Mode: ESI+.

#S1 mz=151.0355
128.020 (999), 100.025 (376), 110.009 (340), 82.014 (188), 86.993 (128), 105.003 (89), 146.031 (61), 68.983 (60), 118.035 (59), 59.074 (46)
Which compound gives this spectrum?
Reads as magnesium adduct ion (MgC5H7N2O2+). Estimated probability 0.79. Elutes at 5.6 min.

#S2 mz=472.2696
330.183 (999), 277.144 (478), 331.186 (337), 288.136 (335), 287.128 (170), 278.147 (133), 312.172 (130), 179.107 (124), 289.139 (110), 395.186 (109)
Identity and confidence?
Best ion formula, uncertain: C27H38NO6+. Estimated probability 0.59. Elutes at 5.6 min.

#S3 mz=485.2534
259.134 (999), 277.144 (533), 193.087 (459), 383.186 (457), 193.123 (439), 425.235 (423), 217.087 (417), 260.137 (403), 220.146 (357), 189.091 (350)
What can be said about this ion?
C28H37O7+; most likely C28H36O7 as [M+H]+. No structure assigned. Estimated probability 0.89. Elutes at 5.6 min.
Candidates for C28H36O7 [M+H]+, with the chance of each: CCCc1c(OCCCOc2ccc(C(C)=O)c(OC)c2CCC)ccc2c1OC(C(=O)O)CC2, p=39%; other, p=61%

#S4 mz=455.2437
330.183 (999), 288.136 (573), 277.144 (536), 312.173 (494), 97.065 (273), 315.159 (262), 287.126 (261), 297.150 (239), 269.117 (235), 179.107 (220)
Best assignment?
Assigned ions: 277.144 C16H21O4+, 97.065 C6H9O+. Best ion formula, uncertain: C27H35O6+. Estimated probability 0.84. Elutes at 5.6 min.

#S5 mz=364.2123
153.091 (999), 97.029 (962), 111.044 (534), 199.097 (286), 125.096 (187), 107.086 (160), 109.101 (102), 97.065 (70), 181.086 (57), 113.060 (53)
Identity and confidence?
Peaks explained: 153.091 C9H13O2+, 111.044 C6H7O2+, 97.029 C5H5O2+. Best ion formula, uncertain: C20H30NO5+. Estimated probability 0.89. Elutes at 5.6 min.

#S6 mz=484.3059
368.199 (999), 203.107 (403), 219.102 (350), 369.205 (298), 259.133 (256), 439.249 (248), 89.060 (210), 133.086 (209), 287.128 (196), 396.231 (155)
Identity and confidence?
Losses from the precursor: C2H7N to 439.249. By mass alone: 133.086 C6H13O3+, 89.060 C4H9O2+. Commonly read as 133.086 (polyethylene glycol unit), 89.060 (polyethylene glycol unit), though other structures fit. Elutes at 5.7 min.

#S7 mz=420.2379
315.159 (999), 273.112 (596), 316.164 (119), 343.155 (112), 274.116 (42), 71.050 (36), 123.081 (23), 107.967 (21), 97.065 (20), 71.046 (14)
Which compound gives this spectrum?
Ranked ion formulas (unconfirmed): C23H34NO6+, score 0.66. Assuming C23H34NO6+: main product ions: 315.159 C19H23O4+, 273.112 C16H17O4+. Elutes at 5.7 min.

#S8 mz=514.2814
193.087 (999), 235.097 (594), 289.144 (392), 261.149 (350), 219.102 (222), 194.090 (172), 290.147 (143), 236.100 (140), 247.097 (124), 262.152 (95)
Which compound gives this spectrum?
Best ion formula, uncertain: C29H40NO7+. Estimated probability 0.58. Elutes at 5.7 min.

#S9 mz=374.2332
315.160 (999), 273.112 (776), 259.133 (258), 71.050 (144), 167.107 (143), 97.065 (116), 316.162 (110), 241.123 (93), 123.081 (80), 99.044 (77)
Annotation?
Losses from the precursor: C3H9N to 315.160. Peaks explained: 315.160 C19H23O4+, 273.112 C16H17O4+. Best ion formula, uncertain: C22H32NO4+. Estimated probability 0.63. Elutes at 5.7 min.

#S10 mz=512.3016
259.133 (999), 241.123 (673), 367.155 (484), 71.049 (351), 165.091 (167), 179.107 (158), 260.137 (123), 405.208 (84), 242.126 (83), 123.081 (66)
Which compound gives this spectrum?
Best ion formula, uncertain: C30H42NO6+. Estimated probability 0.78. Elutes at 5.7 min.

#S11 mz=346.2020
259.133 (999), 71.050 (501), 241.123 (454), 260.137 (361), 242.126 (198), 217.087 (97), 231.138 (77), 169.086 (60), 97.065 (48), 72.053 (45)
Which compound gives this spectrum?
Fragments: 259.133 C16H19O3+, 241.123 C16H17O2+, 231.138 C15H19O2+, 217.087 C13H13O3+, 169.086 C9H13O3+, 71.050 C4H7O+. Best ion formula, uncertain: C20H28NO4+. Estimated probability 0.62. Elutes at 5.7 min.
Candidates for C20H24O4 [M+NH4]+, with the chance of each: (4-butanoyloxy-2,3-dimethylnaphthalen-1-yl) butanoate, CCCC(=O)Oc1c(C)c(C)c(OC(=O)CCC)c2ccccc12, p=7%; Cc1c(C)c(OC(=O)C(C)C)c2ccccc2c1OC(=O)C(C)C, p=6%; CCc1cc(OC(=O)C(C)C)c2ccccc2c1OC(=O)C(C)C, p=3%; other, p=84%

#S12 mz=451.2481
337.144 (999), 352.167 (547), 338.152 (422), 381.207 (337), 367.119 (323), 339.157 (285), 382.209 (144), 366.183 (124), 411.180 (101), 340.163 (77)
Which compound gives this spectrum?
Best ion formula, uncertain: C28H35O5+. Another ion of the same compound would help confirm this. Estimated probability 0.55. Elutes at 5.7 min.

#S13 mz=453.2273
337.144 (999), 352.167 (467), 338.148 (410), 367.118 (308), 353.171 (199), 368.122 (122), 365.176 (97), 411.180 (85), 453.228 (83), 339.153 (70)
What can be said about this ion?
Main product ions: 411.180 C24H27O6+, 367.118 C21H19O6+, 365.176 C23H25O4+, 337.144 C21H21O4+. C27H33O6+; most likely C27H32O6 as [M+H]+. No structure assigned. Estimated probability 0.89. Elutes at 5.8 min.

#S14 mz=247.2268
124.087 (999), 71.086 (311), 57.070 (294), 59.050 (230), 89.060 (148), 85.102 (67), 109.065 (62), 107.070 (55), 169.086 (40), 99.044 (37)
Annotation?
The ion is C14H31O3+. Elutes at 5.8 min.

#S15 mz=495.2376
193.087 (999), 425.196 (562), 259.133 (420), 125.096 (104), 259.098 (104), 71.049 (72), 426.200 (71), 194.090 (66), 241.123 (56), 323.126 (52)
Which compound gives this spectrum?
By mass alone: 125.096 C8H13O+, 71.049 C4H7O+. Ranked ion formulas (unconfirmed): C23H36N4O6P+, score 0.14. Elutes at 5.8 min.

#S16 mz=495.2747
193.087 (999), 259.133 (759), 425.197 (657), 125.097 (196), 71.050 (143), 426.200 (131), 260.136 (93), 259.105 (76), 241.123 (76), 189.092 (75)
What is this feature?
Best ion formula, uncertain: C30H39O6+. Another ion of the same compound would help confirm this. Estimated probability 0.75. Elutes at 5.8 min.

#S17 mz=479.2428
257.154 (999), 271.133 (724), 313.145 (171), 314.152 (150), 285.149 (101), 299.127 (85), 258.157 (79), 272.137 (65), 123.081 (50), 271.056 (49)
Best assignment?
Best ion formula, uncertain: C29H35O6+. Another ion of the same compound would help confirm this. Estimated probability 0.57. Elutes at 5.8 min.

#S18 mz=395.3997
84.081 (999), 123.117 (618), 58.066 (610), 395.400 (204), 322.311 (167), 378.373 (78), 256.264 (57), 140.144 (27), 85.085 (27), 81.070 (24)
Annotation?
Likely N-(2,2,6,6-tetramethylpiperidin-4-yl)hexadecanamide, CCCCCCCCCCCCCCCC(=O)NC1CC(C)(C)NC(C)(C)C1 or a close isomer (C25H50N2O, [M+H]+). Likely class: Fatty Acyls. Estimated probability 0.70. Elutes at 5.8 min.
Candidates for C25H50N2O [M+H]+, with the chance of each: N-(2,2,6,6-tetramethylpiperidin-4-yl)hexadecanamide, CCCCCCCCCCCCCCCC(=O)NC1CC(C)(C)NC(C)(C)C1, p=70%; other, p=30%

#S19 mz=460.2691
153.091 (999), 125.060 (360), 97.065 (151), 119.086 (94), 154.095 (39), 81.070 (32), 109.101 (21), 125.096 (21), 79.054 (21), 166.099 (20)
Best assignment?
By mass alone: 125.060 C7H9O2+, 119.086 C9H11+, 97.065 C6H9O+. Ranked ion formulas (unconfirmed): C26H38NO6+, score 0.50. Elutes at 5.9 min.

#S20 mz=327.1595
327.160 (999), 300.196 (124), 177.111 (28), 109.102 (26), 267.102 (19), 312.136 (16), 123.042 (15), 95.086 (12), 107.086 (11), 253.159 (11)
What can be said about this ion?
Best ion formula, uncertain: C20H23O4+. This scan alone may not settle the call. Elutes at 5.9 min.

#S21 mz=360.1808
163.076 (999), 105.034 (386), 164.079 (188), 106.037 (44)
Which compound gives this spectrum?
Peaks explained: 163.076 C10H11O2+, 105.034 C7H5O+. Tentatively Di(propylene glycol) dibenzoate, CC(COCC(C)OC(=O)c1ccccc1)OC(=O)c1ccccc1 (C20H22O5, [M+NH4]+). Estimated probability 0.63. Elutes at 6.0 min.
Candidates for C20H22O5 [M+NH4]+, with the chance of each: Di(propylene glycol) dibenzoate, CC(COCC(C)OC(=O)c1ccccc1)OC(=O)c1ccccc1, p=63%; 2-(2-benzoyloxypropoxy)propyl benzoate, CC(COC(=O)c1ccccc1)OCC(C)OC(=O)c1ccccc1, p=14%; 2-(1-benzoyloxypropan-2-yloxy)propyl benzoate, CC(COC(=O)c1ccccc1)OC(C)COC(=O)c1ccccc1, p=6%; 3-(3-benzoyloxypropoxy)propyl benzoate, O=C(OCCCOCCCOC(=O)c1ccccc1)c1ccccc1, p=4%; other, p=13%

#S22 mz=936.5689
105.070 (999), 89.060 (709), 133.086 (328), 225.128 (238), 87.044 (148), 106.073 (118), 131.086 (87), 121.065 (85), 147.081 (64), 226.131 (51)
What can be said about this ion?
Best ion formula, uncertain: C50H82NO15+. Estimated probability 0.53. Elutes at 6.0 min.

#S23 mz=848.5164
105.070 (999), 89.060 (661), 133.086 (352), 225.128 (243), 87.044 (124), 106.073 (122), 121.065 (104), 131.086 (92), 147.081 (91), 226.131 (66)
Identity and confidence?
Fragment formulas: 225.128 C16H17O+, 121.065 C8H9O+, 105.070 C8H9+, 87.044 C4H7O2+. C46H74NO13+; most likely C46H70O13 as [M+NH4]+. No structure assigned. Estimated probability 0.72. Elutes at 6.0 min.
Candidates for C46H70O13 [M+NH4]+, with the chance of each: CC(OCCOCCOCCOCCOCCOCCOCCOCCOCCOCCOCCOCCOc1ccc(C(C)c2ccccc2)cc1)c1ccccc1 (in silico), p=11%; other, p=89%

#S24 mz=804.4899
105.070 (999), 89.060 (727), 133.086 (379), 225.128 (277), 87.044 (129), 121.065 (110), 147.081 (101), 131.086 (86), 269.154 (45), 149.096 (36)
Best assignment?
Main product ions: 225.128 C16H17O+, 147.081 C10H11O+, 131.086 C10H11+, 121.065 C8H9O+, 105.070 C8H9+, 87.044 C4H7O2+. C44H70NO12+; most likely C44H66O12 as [M+NH4]+. No structure assigned. Estimated probability 0.72. Elutes at 6.0 min.

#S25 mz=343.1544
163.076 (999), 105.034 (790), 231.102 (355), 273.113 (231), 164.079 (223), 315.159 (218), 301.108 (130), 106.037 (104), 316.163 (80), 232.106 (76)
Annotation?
Losses from the precursor: CO to 315.159, C3H6 to 301.108. Main product ions: 315.159 C19H23O4+, 301.108 C17H17O5+, 273.113 C16H17O4+, 231.102 C14H15O3+, 163.076 C10H11O2+, 105.034 C7H5O+. Likely Di(propylene glycol) dibenzoate, CC(COCC(C)OC(=O)c1ccccc1)OC(=O)c1ccccc1 or a close isomer (C20H22O5, [M+H]+). Likely class: Benzene and substituted derivatives. Estimated probability 0.81. Elutes at 6.0 min.
Candidates for C20H22O5 [M+H]+, with the chance of each: Di(propylene glycol) dibenzoate, CC(COCC(C)OC(=O)c1ccccc1)OC(=O)c1ccccc1, p=50%; 2-(2-benzoyloxypropoxy)propyl benzoate, CC(COC(=O)c1ccccc1)OCC(C)OC(=O)c1ccccc1, p=15%; 3-(3-benzoyloxypropoxy)propyl benzoate, O=C(OCCCOCCCOC(=O)c1ccccc1)c1ccccc1, p=7%; other, p=28%

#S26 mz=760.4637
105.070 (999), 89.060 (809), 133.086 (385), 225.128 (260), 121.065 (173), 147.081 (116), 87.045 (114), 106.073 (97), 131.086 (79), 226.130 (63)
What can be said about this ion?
By mass alone: 133.086 C6H13O3+, 121.065 C8H9O+, 105.070 C8H9+, 89.060 C4H9O2+, 87.045 C4H7O2+. Commonly read as 133.086 (polyethylene glycol unit), 89.060 (polyethylene glycol unit), though other structures fit. Elutes at 6.0 min.

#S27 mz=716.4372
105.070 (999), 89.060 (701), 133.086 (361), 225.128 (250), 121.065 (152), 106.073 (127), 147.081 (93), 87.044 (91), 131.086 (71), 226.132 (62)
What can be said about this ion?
Best ion formula, uncertain: C40H62NO10+. Estimated probability 0.57. Elutes at 6.1 min.

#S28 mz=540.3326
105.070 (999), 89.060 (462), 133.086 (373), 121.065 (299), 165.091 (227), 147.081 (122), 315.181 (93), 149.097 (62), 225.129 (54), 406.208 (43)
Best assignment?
By mass alone: 165.091 C10H13O2+, 133.086 C6H13O3+, 121.065 C8H9O+, 105.070 C8H9+, 89.060 C4H9O2+. Commonly read as 133.086 (polyethylene glycol unit), 89.060 (polyethylene glycol unit), though other structures fit. Elutes at 6.1 min.

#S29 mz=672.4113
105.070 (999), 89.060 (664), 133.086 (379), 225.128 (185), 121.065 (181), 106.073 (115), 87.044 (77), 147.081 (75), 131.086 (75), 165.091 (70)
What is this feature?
By mass alone: 133.086 C6H13O3+, 121.065 C8H9O+, 105.070 C8H9+, 89.060 C4H9O2+, 87.044 C4H7O2+. Commonly read as 133.086 (polyethylene glycol unit), 89.060 (polyethylene glycol unit), though other structures fit. Elutes at 6.1 min.

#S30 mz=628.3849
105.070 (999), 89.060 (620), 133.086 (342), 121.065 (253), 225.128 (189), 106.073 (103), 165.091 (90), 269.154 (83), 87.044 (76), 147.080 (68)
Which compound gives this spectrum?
Best ion formula, uncertain: C36H54NO8+. This scan alone may not settle the call. Estimated probability 0.76. Elutes at 6.1 min.

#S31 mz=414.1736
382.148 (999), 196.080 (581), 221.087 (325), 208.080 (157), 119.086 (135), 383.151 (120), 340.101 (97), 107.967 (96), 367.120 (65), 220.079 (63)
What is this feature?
Losses from the precursor: CH4O to 382.148. Fragment formulas: 382.148 C22H24NO3S+, 196.080 C10H14NOS+. Best ion formula, uncertain: C23H28NO4S+. Estimated probability 0.55. Elutes at 6.1 min.

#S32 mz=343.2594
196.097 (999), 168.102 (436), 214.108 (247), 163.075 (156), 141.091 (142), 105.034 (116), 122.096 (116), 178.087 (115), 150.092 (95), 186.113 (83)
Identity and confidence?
C18H35N2O4+; most likely C18H31NO4 as [M+NH4]+. No structure assigned. Estimated probability 0.98. Elutes at 6.1 min.

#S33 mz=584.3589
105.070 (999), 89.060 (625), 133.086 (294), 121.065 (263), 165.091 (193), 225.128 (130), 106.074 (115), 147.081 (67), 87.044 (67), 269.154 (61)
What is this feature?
By mass alone: 133.086 C6H13O3+, 121.065 C8H9O+, 105.070 C8H9+, 89.060 C4H9O2+, 87.044 C4H7O2+. Commonly read as 133.086 (polyethylene glycol unit), 89.060 (polyethylene glycol unit), though other structures fit. Elutes at 6.1 min.

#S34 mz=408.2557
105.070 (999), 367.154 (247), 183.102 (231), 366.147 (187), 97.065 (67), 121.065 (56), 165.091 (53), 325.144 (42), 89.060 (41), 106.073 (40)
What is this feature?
Fragment formulas: 183.102 C10H15O3+, 121.065 C8H9O+, 105.070 C8H9+, 97.065 C6H9O+. Best ion formula, uncertain: C26H34NO3+. Estimated probability 0.84. Elutes at 6.1 min.

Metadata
Source: Homo sapiens
Instrument: Q Exactive
Material: tooth crown (enamel and dentin)
Treatment: peroxymonosulfate bleaching
Method: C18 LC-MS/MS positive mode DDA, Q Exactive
Title: phase 3 300 human teeth samples
